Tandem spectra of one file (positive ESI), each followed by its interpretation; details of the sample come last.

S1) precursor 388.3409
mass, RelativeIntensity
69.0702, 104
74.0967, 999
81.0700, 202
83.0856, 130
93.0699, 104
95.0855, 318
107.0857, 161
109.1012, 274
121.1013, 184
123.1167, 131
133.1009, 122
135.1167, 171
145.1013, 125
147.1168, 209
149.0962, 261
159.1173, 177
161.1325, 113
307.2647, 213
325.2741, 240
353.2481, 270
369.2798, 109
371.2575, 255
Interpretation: Best ion formula, uncertain: C22H46NO4+. This scan alone may not settle the call. Observed at 4.6 min.
Peak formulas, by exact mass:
  69.0702 = C5H9+
  81.0700 = C6H9+
  83.0856 = C6H11+
  93.0699 = C7H9+
  95.0855 = C7H11+
  107.0857 = C8H11+
  109.1012 = C8H13+
  123.1167 = C9H15+
  135.1167 = C10H15+
  145.1013 = C11H13+
  147.1168 = C11H15+
  149.0962 = C10H13O+
  159.1173 = C12H15+
  161.1325 = C12H17+
  307.2647 = C20H35O2+ (C2H11NO2 lost)
  325.2741 = C20H37O3+ (C2H9NO lost)

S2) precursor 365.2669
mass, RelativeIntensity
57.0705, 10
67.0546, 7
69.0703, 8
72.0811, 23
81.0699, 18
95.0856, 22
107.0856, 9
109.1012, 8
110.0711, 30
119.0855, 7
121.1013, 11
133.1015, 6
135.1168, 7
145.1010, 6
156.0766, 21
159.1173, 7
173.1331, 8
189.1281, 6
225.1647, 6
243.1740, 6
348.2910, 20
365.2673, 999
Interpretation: Best ion formula, uncertain: C20H38NaO4+. Another ion of the same compound would help confirm this. Observed at 4.6 min.
Peak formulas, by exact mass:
  57.0705 = C4H9+
  67.0546 = C5H7+
  69.0703 = C5H9+
  81.0699 = C6H9+
  95.0856 = C7H11+
  107.0856 = C8H11+
  109.1012 = C8H13+
  119.0855 = C9H11+
  135.1168 = C10H15+
  145.1010 = C11H13+
  159.1173 = C12H15+
  173.1331 = C13H17+
  189.1281 = C13H17O+
  365.2673 = precursor

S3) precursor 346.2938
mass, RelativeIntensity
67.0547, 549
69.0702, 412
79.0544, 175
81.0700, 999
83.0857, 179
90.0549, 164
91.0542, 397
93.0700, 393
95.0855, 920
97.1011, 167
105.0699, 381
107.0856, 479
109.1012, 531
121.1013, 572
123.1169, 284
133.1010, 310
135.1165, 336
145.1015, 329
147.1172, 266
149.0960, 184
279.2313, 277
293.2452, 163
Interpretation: Likely formula C19H36O4 ([M+NH4]+, ion C19H40NO4+). Observed at 4.8 min.
Peak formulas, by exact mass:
  67.0547 = C5H7+
  69.0702 = C5H9+
  79.0544 = C6H7+
  81.0700 = C6H9+
  83.0857 = C6H11+
  91.0542 = C7H7+
  93.0700 = C7H9+
  95.0855 = C7H11+
  97.1011 = C7H13+
  105.0699 = C8H9+
  107.0856 = C8H11+
  109.1012 = C8H13+
  123.1169 = C9H15+
  135.1165 = C10H15+
  145.1015 = C11H13+
  147.1172 = C11H15+
  149.0960 = C10H13O+
  279.2313 = C18H31O2+ (CH9NO2 lost)

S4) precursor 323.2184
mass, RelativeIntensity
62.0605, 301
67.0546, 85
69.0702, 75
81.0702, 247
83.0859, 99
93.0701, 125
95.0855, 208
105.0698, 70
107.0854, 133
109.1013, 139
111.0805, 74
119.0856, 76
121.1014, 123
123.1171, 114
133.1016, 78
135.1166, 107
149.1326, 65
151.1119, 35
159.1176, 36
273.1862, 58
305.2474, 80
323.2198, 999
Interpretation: Likely formula C17H32O4 ([M+Na]+, ion C17H32NaO4+). Likely class: Fatty Acyls. Another ion of the same compound would help confirm this. Observed at 4.8 min.
Peak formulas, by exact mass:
  67.0546 = C5H7+
  69.0702 = C5H9+
  81.0702 = C6H9+
  83.0859 = C6H11+
  93.0701 = C7H9+
  95.0855 = C7H11+
  105.0698 = C8H9+
  107.0854 = C8H11+
  109.1013 = C8H13+
  111.0805 = C7H11O+
  119.0856 = C9H11+
  123.1171 = C9H15+
  135.1166 = C10H15+
  149.1326 = C11H17+
  151.1119 = C10H15O+
  159.1176 = C12H15+
  323.2198 = precursor

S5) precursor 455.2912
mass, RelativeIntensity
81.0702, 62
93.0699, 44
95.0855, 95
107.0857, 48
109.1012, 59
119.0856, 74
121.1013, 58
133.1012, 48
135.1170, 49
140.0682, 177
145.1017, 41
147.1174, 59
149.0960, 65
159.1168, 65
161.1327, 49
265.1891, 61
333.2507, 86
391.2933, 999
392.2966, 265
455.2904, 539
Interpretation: Candidate ion formulas, none certain: C27H39N2O4+ (84% of fragment height). Fragments with one fitting formula: 159.1168 C12H15+, 147.1174 C11H15+, 119.0856 C9H11+, 109.1012 C8H13+, 95.0855 C7H11+, 81.0702 C6H9+. Observed at 4.9 min.

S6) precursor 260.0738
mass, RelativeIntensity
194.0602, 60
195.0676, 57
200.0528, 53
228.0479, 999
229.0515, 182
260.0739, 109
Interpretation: Likely formula C14H13NO2S ([M+H]+, ion C14H14NO2S+). Observed at 4.9 min.
Possible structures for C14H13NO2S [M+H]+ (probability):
  COC(=O)C1=CSC(C)c2c1[nH]c1ccccc21, p=0.12
  something else, p=0.88
Peak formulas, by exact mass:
  194.0602 = C13H8NO+ (CH6OS lost)
  200.0528 = C12H10NS+ (C2H4O2 lost)
  228.0479 = C13H10NOS+ (CH4O lost)
  260.0739 = precursor

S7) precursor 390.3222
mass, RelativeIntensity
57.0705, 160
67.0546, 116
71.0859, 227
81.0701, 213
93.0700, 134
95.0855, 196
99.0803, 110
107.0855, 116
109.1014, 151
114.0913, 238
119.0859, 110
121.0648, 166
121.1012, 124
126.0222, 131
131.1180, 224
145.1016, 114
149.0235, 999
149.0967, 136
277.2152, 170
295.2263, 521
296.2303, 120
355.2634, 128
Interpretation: Fragments with one fitting formula: 149.0967 C10H13O+, 145.1016 C11H13+, 119.0859 C9H11+, 109.1014 C8H13+, 107.0855 C8H11+, 95.0855 C7H11+, 93.0700 C7H9+, 81.0701 C6H9+, 71.0859 C5H11+, 67.0546 C5H7+, 57.0705 C4H9+. Observed at 4.9 min.

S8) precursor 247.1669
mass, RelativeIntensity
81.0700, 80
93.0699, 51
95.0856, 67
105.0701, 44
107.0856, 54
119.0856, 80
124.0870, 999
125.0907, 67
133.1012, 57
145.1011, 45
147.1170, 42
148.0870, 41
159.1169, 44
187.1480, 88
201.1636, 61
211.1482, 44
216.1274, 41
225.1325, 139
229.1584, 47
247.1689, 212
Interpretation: Best ion formula, uncertain: C12H19N6+. This scan alone may not settle the call. Observed at 4.9 min.
Peak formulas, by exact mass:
  81.0700 = C6H9+
  93.0699 = C7H9+
  95.0856 = C7H11+
  105.0701 = C8H9+
  107.0856 = C8H11+
  124.0870 = C6H10N3+
  148.0870 = C8H10N3+ (C4H9N3 lost)
  247.1689 = precursor

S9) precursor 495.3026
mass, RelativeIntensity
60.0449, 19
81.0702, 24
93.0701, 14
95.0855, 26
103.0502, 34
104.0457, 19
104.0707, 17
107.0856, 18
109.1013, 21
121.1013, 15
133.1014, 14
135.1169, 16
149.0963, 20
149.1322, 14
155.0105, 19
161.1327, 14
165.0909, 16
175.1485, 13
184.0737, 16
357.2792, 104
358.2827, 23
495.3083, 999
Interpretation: Fragments with one fitting formula: 161.1327 C12H17+, 149.1322 C11H17+, 149.0963 C10H13O+, 135.1169 C10H15+, 109.1013 C8H13+, 107.0856 C8H11+, 104.0707 C4H10NO2+, 103.0502 C3H7N2O2+, 95.0855 C7H11+, 93.0701 C7H9+, 81.0702 C6H9+, 60.0449 C2H6NO+. Observed at 4.9 min.

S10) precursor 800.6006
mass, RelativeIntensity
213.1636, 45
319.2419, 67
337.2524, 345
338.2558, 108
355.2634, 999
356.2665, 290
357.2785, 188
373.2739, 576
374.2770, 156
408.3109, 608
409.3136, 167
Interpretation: Best ion formula, uncertain: C48H82NO8+. Another ion of the same compound would help confirm this. Observed at 5.0 min.
Peak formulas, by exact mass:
  213.1636 = C16H21+
  319.2419 = C24H31+
  337.2524 = C24H33O+
  355.2634 = C24H35O2+
  357.2785 = C24H37O2+
  373.2739 = C24H37O3+
  408.3109 = C24H42NO4+

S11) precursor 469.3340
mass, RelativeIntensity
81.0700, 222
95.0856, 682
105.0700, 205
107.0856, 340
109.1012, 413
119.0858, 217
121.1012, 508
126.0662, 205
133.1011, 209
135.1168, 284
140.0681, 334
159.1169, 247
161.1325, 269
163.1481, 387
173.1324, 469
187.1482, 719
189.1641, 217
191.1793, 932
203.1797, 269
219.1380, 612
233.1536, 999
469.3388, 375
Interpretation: Fragments with one fitting formula: 173.1324 C13H17+, 163.1481 C12H19+, 161.1325 C12H17+, 159.1169 C12H15+, 135.1168 C10H15+, 119.0858 C9H11+, 109.1012 C8H13+, 107.0856 C8H11+, 105.0700 C8H9+, 95.0856 C7H11+, 81.0700 C6H9+. Observed at 5.1 min.

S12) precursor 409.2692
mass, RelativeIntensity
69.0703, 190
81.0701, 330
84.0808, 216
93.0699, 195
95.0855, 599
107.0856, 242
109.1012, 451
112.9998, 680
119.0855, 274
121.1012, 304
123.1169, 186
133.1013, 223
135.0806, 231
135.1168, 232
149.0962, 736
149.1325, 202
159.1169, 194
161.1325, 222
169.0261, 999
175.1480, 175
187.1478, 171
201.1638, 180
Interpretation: Fragments with one fitting formula: 161.1325 C12H17+, 159.1169 C12H15+, 149.1325 C11H17+, 135.1168 C10H15+, 123.1169 C9H15+, 119.0855 C9H11+, 109.1012 C8H13+, 107.0856 C8H11+, 95.0855 C7H11+, 93.0699 C7H9+, 84.0808 C5H10N+, 81.0701 C6H9+, 69.0703 C5H9+. Commonly read as 84.0808 (lysine or pipecolate immonium), though other structures fit. Observed at 5.1 min.

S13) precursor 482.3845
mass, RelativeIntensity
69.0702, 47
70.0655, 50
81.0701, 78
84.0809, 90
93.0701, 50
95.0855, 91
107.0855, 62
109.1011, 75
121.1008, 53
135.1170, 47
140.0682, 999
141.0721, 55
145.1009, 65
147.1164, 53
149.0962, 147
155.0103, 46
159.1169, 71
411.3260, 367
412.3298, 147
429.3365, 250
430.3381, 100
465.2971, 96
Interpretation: Composition C28H52NO5+; not identified further. Much of the strong signal is not assigned to this ion. Observed at 5.1 min.

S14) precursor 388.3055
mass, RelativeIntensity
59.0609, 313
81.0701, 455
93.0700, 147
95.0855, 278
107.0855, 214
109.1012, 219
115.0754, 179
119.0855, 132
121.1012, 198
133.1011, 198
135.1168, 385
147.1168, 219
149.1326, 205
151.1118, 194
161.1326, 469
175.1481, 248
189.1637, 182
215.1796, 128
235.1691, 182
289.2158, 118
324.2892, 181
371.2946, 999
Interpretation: Precursor loses CH2O2 + H2O to 324.2892. Fragments with one fitting formula: 161.1326 C12H17+, 149.1326 C11H17+, 147.1168 C11H15+, 135.1168 C10H15+, 119.0855 C9H11+, 109.1012 C8H13+, 107.0855 C8H11+, 95.0855 C7H11+, 93.0700 C7H9+, 81.0701 C6H9+, 59.0609 C2H7N2+. Observed at 5.1 min.

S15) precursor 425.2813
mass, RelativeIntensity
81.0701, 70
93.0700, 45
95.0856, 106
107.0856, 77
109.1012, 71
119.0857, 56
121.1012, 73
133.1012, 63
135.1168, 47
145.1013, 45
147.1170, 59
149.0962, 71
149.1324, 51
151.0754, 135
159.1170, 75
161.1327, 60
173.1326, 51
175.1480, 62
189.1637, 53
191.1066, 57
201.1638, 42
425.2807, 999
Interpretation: Best ion formula, uncertain: C21H42N2NaO3S+. Another ion of the same compound would help confirm this. Observed at 5.1 min.
Peak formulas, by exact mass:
  81.0701 = C6H9+
  93.0700 = C7H9+
  95.0856 = C7H11+
  107.0856 = C8H11+
  109.1012 = C8H13+
  119.0857 = C9H11+
  135.1168 = C10H15+
  145.1013 = C11H13+
  147.1170 = C11H15+
  149.0962 = C10H13O+
  149.1324 = C11H17+
  151.0754 = C9H11O2+
  159.1170 = C12H15+
  161.1327 = C12H17+
  173.1326 = C13H17+
  175.1480 = C13H19+
  189.1637 = C14H21+
  191.1066 = C12H15O2+
  201.1638 = C15H21+
  425.2807 = precursor

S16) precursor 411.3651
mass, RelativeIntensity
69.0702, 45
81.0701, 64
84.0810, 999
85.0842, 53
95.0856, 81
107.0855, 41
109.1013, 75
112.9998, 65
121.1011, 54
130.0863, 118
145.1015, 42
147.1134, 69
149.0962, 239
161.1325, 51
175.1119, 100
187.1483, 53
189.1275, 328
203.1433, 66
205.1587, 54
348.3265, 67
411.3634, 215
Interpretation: Fragments with one fitting formula: 161.1325 C12H17+, 109.1013 C8H13+, 95.0856 C7H11+, 84.0810 C5H10N+, 81.0701 C6H9+. Commonly read as 84.0810 (lysine or pipecolate immonium), though other structures fit. Observed at 5.2 min.

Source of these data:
Organism or sample type: Mus musculus
Acquired on: Q Exactive
Preparation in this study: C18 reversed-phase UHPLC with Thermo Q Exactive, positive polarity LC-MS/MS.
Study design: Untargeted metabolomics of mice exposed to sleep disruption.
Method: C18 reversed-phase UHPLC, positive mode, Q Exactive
Strain: C57BL/6N
Treatment: sleep disruption (group not specified)
Study: ONR MouseStudy
Repository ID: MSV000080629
